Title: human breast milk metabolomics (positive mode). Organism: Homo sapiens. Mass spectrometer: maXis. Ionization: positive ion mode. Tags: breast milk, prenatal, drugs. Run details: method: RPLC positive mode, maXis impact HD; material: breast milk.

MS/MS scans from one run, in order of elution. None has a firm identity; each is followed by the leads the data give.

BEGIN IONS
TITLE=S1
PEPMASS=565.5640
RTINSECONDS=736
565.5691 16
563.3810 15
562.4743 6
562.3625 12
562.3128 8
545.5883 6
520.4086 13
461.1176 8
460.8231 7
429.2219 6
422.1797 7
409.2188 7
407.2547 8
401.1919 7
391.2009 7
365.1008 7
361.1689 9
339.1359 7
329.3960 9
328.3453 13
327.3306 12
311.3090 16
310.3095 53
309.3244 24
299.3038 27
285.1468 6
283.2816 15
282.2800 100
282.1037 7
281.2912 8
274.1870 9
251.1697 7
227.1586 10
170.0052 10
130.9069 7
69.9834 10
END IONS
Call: Tentatively N-[2-(hexadecanoylamino)ethyl]octadecanamide, CCCCCCCCCCCCCCCCCC(=O)NCCNC(=O)CCCCCCCCCCCCCCC or a related isomer (C36H72N2O2, [M+H]+). A better scan would help confirm this. Estimated probability 0.69.
Peaks: 282.2800 C18H36NO+; 299.3038 C18H39N2O+; 309.3244 C20H41N2+; 310.3095 C20H40NO+; 311.3090 C19H39N2O+; 565.5691 C36H73N2O2+ (precursor)
Possible structures for C36H72N2O2 [M+H]+ (probability): N-[2-(hexadecanoylamino)ethyl]octadecanamide, CCCCCCCCCCCCCCCCCC(=O)NCCNC(=O)CCCCCCCCCCCCCCC 0.69; other 0.31

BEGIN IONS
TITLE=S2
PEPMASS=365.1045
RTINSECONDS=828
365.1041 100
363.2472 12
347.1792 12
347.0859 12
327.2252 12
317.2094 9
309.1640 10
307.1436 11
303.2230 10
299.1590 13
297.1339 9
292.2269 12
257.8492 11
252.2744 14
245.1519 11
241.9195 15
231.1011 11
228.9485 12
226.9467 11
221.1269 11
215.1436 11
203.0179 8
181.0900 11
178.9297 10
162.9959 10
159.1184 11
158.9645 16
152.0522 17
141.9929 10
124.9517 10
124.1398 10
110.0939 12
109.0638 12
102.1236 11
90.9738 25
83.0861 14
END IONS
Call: Best ion formula, uncertain: C12H22NaO11+. A better scan would help confirm this. Some main peaks are unassigned, so the spectrum may be mixed.

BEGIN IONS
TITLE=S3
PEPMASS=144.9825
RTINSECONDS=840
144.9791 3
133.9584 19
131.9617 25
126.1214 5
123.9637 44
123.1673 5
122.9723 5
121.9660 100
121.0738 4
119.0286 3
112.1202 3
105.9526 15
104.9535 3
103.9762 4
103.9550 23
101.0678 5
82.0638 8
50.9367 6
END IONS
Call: Reads as inorganic or metal-containing ion. Estimated probability 0.80.

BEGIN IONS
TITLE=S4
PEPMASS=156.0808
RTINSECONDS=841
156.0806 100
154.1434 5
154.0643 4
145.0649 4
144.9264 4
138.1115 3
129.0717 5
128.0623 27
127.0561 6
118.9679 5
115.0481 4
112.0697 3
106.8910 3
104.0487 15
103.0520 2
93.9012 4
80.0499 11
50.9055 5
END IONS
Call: C11H10N+; most likely C11H9N as [M+H]+. No structure assigned. Estimated probability 0.87.
Peaks: 80.0499 C5H6N+ loss of C6H4; 104.0487 C7H6N+ loss of C4H4; 127.0561 C10H7+ loss of CH3N; 129.0717 C10H9+ loss of HCN; 156.0806 C11H10N+ (precursor)
Possible structures for C11H9N [M+H]+ (probability): 4-phenylpyridine, c1ccc(-c2ccncc2)cc1 0.32; 7-methyl-1H-indene-4-carbonitrile, Cc1ccc(C#N)c2c1CC=C2 (in silico) 0.03; other 0.65
